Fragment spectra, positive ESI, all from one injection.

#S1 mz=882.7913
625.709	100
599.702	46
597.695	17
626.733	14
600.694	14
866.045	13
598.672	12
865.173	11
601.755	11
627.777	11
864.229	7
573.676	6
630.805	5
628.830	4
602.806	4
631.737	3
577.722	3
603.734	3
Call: Ion formula probably C57H104NO5+. A better scan would help confirm this. RT = 71.7 min

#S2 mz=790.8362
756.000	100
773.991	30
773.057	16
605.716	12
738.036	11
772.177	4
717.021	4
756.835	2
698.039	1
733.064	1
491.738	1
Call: Ion formula probably C53H108NO2+. A better scan would help confirm this. Much of the strong signal is not assigned to this ion. RT = 71.7 min

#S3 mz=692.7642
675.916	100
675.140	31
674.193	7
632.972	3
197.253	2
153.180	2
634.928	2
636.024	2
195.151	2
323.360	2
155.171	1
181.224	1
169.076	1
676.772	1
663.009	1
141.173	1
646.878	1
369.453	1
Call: Likely inorganic or metal-containing ion. A better scan would help confirm this. Estimated probability 0.76. RT = 71.7 min

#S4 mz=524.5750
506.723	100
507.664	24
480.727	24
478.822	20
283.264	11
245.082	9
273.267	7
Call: Composition C35H74NO+; not identified further. A better scan would help confirm this. RT = 71.7 min

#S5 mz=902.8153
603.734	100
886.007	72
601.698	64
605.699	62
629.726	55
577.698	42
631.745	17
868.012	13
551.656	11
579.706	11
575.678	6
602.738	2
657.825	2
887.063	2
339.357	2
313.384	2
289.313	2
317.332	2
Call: Composition C57H108NO6+; not identified further. RT = 71.8 min

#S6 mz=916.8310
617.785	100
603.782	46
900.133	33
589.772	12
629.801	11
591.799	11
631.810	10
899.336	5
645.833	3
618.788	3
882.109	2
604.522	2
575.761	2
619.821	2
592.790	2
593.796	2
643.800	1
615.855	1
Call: Ion formula probably C58H110NO6+. A better scan would help confirm this. RT = 71.8 min

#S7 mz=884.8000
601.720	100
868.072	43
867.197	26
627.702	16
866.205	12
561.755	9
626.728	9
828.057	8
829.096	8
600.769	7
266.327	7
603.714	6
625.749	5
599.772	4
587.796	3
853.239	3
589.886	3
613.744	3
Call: Ion formula probably C57H106NO5+. Another ion of the same compound would help confirm this. RT = 71.8 min

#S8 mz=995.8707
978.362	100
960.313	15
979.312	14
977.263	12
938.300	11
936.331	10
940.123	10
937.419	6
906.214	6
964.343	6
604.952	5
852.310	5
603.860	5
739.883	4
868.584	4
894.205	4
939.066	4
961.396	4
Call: Ion formula probably C63H115N2O6+. Another ion of the same compound would help confirm this. RT = 71.9 min

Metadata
Sample origin: Homo sapiens
Instrument: LTQ Orbitrap Velos
Time: 48 h
Material: primary human airway epithelial cells
Treatment: icMERS-CoV infection
Method: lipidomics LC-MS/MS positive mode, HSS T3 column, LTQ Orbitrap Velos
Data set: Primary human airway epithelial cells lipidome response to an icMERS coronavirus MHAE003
